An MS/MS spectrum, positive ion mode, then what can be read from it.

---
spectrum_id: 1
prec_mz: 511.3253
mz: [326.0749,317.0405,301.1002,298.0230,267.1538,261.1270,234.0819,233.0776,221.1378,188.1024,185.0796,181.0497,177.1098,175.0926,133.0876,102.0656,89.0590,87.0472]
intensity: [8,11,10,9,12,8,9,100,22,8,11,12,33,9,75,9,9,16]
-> By mass alone: 102.0656 C3H8N3O+, 89.0590 C4H9O2+. Formula: undetermined. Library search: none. Retention time: 4.0 min.

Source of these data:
Source: Homo sapiens
Mass spectrometer: maXis
Study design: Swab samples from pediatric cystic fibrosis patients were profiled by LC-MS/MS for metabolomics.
Clinical group: pediatric cystic fibrosis
Method: maXis LC-MS/MS
Title: Pediatric CF samples
